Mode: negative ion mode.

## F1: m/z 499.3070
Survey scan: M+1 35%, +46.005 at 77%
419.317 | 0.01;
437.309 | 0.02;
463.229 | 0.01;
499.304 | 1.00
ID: Ion formula C30H43O6-; adduct and structure open. A better scan would help confirm this. tR 5.0 min. Energy setting: 30.

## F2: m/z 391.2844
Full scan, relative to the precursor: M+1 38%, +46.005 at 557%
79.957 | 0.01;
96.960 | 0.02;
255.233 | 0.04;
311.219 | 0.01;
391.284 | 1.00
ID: Tentative composition C24H39O4-. tR 5.0 min. Energy setting: 30.
Assigned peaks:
- 391.284 C24H39O4- precursor
- 255.233 C16H31O2-

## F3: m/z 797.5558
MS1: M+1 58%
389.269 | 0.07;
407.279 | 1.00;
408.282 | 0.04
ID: Tentatively CC(CCC(=O)OC1CCC2(C)C(C1)CC(O)C1C2CC(O)C2(C)C(C(C)CCC(=O)O)CCC12)C1CCC2C3C(O)CC4CC(O)CCC4(C)C3CC(O)C12C or a related isomer (C48H78O9, [M-H]-). tR 5.1 min. Energy setting: 30.
Assigned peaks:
- 407.279 C24H39O5-
- 389.269 C24H37O4-
Structure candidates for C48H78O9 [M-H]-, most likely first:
- CC(CCC(=O)OC1CCC2(C)C(C1)CC(O)C1C2CC(O)C2(C)C(C(C)CCC(=O)O)CCC12)C1CCC2C3C(O)CC4CC(O)CCC4(C)C3CC(O)C12C: 0.38
- CC(CCC(=O)OC(=O)CCC(C)C1CCC2C3C(O)CC4CC(O)CCC4(C)C3CC(O)C12C)C1CCC2C3C(O)CC4CC(O)CCC4(C)C3CC(O)C12C: 0.25
- not listed: 0.37

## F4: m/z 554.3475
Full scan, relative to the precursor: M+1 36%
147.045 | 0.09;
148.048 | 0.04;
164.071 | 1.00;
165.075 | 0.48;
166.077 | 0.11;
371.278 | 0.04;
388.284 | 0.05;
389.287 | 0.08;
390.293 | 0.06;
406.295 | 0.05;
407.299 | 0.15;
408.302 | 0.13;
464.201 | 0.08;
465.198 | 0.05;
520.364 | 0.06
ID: Likely Phe-CA, CC(CCC(=O)NC(Cc1ccccc1)C(=O)O)C1CCC2C3C(O)CC4CC(O)CCC4(C)C3CC(O)C12C or a close isomer (C33H49NO6, [M-H]-). Class: Steroids and steroid derivatives. tR 5.1 min. Energy setting: 30.
Assigned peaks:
- 408.302 C28H40O2-•
- 406.295 C24H40NO4-
- 388.284 C24H38NO3-
- 164.071 C9H10NO2-
- 147.045 C9H7O2-
Structure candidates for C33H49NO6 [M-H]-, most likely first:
- Phe-CA, CC(CCC(=O)NC(Cc1ccccc1)C(=O)O)C1CCC2C3C(O)CC4CC(O)CCC4(C)C3CC(O)C12C: 0.11
- not listed: 0.89

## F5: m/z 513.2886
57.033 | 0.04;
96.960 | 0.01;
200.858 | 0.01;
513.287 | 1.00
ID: Tentative composition C27H45O7S-. tR 5.1 min. Energy setting: 30.

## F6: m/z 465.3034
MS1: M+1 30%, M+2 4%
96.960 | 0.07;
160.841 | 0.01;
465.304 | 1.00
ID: Likely formula C27H46O4S ([M-H]-, ion C27H45O4S-). Class: Steroids and steroid derivatives. A better scan would help confirm this. tR 5.1 min. Energy setting: 30.
Assigned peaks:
- 465.304 C27H45O4S- precursor
- 96.960 HO4S-
Structure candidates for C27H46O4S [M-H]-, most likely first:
- cholesterol sulfate, CC(C)CCCC(C)C1CCC2C3CC=C4CC(OS(=O)(=O)O)CCC4(C)C3CCC12C: 0.32
- CC(C)CCCC(C)C1CCC2C3CC=C4C(OS(=O)(=O)O)CCCC4(C)C3CCC12C: 0.12
- CC(CCC(C)(C)C)C1CCC2C3CC=C4CC(OS(=O)(=O)O)CCC4(C)C3CCC12C: 0.08
- CC(C)CCCC(C)C1CC2C3CC=C4CC(OS(=O)(=O)O)CCC4(C)C3CCC2(C)C1: 0.06
- CC(C)CCCC(C)C1CCC2C3CC=C4CCCC(OS(=O)(=O)O)C4(C)C3CCC12C: 0.04
- not listed: 0.38

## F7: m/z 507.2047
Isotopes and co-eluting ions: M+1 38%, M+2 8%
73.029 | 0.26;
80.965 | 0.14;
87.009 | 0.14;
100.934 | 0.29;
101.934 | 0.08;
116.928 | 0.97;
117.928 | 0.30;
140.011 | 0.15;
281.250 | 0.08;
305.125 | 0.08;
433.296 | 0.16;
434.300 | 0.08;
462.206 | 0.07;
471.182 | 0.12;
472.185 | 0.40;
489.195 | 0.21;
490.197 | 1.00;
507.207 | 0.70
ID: Mass differences fit H2O to 489.195. tR 5.1 min. Energy setting: 30.

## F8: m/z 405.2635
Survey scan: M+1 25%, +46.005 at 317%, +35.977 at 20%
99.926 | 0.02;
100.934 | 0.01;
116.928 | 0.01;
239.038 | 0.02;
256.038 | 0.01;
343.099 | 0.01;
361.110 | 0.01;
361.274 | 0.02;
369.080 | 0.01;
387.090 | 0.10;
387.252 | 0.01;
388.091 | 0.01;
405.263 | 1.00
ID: Likely formula C24H38O5 ([M-H]-, ion C24H37O5-). tR 5.1 min. Energy setting: 30.

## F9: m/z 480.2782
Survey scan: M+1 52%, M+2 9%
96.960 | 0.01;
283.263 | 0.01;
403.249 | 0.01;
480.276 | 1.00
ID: Tentative composition C26H42NO5S-. tR 5.1 min. Energy setting: 30.
Assigned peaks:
- 480.276 C26H42NO5S- precursor
- 403.249 C24H35O5- (C2H7NS lost)
- 283.263 C18H35O2-
- 96.960 HO4S-

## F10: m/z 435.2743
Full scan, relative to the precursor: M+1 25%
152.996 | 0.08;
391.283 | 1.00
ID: Tentative composition C25H39O6-. This ion alone may not settle the call. tR 5.1 min. Energy setting: 30.

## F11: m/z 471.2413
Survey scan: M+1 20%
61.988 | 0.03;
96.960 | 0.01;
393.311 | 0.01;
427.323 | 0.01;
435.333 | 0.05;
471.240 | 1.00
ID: Ion formula C24H39O7S-; adduct and structure open. A better scan would help confirm this. tR 5.1 min. Energy setting: 30.

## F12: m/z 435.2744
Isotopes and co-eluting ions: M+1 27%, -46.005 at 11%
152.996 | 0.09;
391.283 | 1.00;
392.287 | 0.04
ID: Tentative composition C25H39O6-. This ion alone may not settle the call. tR 5.1 min. Energy setting: 30.

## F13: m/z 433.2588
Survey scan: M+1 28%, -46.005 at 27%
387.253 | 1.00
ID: Tentative composition C25H37O6-. Class: Steroids and steroid derivatives. tR 5.1 min. Energy setting: 30.
Assigned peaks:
- 387.253 C24H35O4- (CH2O2 lost)

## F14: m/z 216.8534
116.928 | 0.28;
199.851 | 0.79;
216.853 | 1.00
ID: Likely inorganic or metal-containing ion. tR 5.1 min. Energy setting: 30.

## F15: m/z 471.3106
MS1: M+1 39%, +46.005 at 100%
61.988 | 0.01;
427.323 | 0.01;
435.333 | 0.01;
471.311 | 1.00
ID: Tentative composition C29H43O5-. tR 5.1 min. Energy setting: 30.

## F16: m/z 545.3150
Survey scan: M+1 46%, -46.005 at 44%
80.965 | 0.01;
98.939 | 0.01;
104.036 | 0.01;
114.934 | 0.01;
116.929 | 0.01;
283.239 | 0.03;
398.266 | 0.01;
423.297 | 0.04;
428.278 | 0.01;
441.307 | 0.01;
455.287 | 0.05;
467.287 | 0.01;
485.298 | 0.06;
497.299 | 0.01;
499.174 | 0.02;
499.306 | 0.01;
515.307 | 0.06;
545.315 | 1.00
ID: Unassigned. tR 5.1 min. Energy setting: 30.

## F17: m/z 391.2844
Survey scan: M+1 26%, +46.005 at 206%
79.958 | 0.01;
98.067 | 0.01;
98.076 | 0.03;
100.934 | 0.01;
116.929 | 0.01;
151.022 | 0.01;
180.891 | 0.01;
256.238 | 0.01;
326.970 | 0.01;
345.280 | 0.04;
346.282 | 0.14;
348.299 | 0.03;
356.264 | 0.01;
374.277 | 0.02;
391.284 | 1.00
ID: Tentative composition C24H39O4-. Possibly formed in the source. tR 5.1 min. Energy setting: 30.

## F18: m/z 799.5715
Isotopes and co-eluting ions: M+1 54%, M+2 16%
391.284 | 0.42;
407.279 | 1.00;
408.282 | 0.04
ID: Tentative composition C48H79O9-. tR 5.1 min. Energy setting: 30.
Assigned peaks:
- 407.279 C24H39O5-
- 391.284 C24H39O4-

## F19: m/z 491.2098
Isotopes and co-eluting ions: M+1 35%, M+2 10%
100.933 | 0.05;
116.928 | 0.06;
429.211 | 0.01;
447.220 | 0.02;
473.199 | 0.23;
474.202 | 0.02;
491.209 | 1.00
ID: Mass differences fit H2O to 473.199. Ranked ion formulas (unconfirmed): C26H35O7S- (47% of fragment height). Top candidate: [M-H]- of C26H36O7S. If C26H35O7S-: peaks explained: 473.199 C26H33O6S-, 447.220 C25H35O5S-, 429.211 C25H33O4S-. tR 5.1 min. Energy setting: 30.

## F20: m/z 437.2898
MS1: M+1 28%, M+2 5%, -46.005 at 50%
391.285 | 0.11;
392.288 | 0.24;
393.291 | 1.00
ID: Tentative composition C25H41O6-. Much of the strong signal is not assigned to this ion. tR 5.1 min. Energy setting: 30.

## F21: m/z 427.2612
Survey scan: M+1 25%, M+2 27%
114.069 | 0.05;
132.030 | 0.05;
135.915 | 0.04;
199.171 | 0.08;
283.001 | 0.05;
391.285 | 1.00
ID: [M+Cl]- of C24H40O4; best candidate, uncertain: ChenoDeoxyCholic acid, CC(CCC(=O)O)C1CCC2C3C(O)CC4CC(O)CCC4(C)C3CCC12C. tR 5.1 min. Energy setting: 30.
Assigned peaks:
- 391.285 C24H39O4- (HCl lost)
Structure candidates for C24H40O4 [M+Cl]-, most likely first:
- ChenoDeoxyCholic acid, CC(CCC(=O)O)C1CCC2C3C(O)CC4CC(O)CCC4(C)C3CCC12C: 0.52
- Deoxycholic acid, CC(CCC(=O)O)C1CCC2C3CCC4CC(O)CCC4(C)C3CC(O)C12C: 0.11
- Hyodeoxycholic acid, CC(CCC(=O)O)C1CCC2C3CC(O)C4CC(O)CCC4(C)C3CCC12C: 0.03
- not listed: 0.34

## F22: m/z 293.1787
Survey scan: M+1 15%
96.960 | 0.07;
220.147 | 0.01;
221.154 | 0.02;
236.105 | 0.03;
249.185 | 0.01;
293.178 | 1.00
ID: Tentatively Myristyl sulfate, CCCCCCCCCCCCCCOS(=O)(=O)O or a related isomer (C14H30O4S, [M-H]-). Class: Organic sulfuric acids and derivatives. tR 5.1 min. Energy setting: 30.
Assigned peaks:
- 293.178 C14H29O4S- precursor
- 221.154 C14H21O2- (H8O2S lost)
- 96.960 HO4S-
Structure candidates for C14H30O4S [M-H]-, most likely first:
- Myristyl sulfate, CCCCCCCCCCCCCCOS(=O)(=O)O: 0.50
- sodium-tetradecyl-sulfate, CCCCC(CC)CCC(CC(C)C)OS(=O)(=O)O: 0.11
- not listed: 0.39

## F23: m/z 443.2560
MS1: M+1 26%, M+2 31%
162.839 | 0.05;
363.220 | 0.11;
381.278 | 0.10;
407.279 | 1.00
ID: [M+Cl]- of C24H40O5; best candidate, uncertain: cholic acid, CC(CCC(=O)O)C1CCC2C3C(O)CC4CC(O)CCC4(C)C3CC(O)C12C. Class: Steroids and steroid derivatives. tR 5.2 min. Energy setting: 30.
Assigned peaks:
- 407.279 C24H39O5- (HCl lost)
Structure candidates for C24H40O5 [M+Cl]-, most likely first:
- cholic acid, CC(CCC(=O)O)C1CCC2C3C(O)CC4CC(O)CCC4(C)C3CC(O)C12C: 0.61
- 3alpha,11beta,12beta-Trihydroxy-5beta-cholan-24-oic Acid, CC(CCC(=O)O)C1CCC2C3CCC4CC(O)CCC4(C)C3C(O)C(O)C12C: 0.07
- Muricholic acid, CC(CCC(=O)O)C1CCC2C3C(O)C(O)C4CC(O)CCC4(C)C3CCC12C: 0.07
- 1,3,12-Trihydroxycholan-24-oic acid, CC(CCC(=O)O)C1CCC2C3CCC4CC(O)CC(O)C4(C)C3CC(O)C12C: 0.05
- CC(CCC(=O)O)C1CCC2C3C(O)CC4CC(O)CCC4(C)C3C(O)CC12C: 0.04
- not listed: 0.16

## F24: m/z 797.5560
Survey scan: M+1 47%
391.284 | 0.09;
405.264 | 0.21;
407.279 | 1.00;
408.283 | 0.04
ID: Likely formula C48H78O9 ([M-H]-, ion C48H77O9-). Class: Steroids and steroid derivatives. tR 5.2 min. Energy setting: 30.
Assigned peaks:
- 407.279 C24H39O5-
- 405.264 C24H37O5-
- 391.284 C24H39O4-

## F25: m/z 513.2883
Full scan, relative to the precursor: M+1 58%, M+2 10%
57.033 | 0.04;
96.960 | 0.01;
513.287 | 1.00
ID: Tentative composition C27H45O7S-. tR 5.2 min. Energy setting: 30.

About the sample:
Species: Mus musculus
Instrument: Thermo Orbitrap Exploris 120
Run details: dose: 0 mg/kg; strain: C57BL/6J; extract: 80% methanol-water; treatment: saline control (gavage); time: 8 weeks; material: ileal contents
Study: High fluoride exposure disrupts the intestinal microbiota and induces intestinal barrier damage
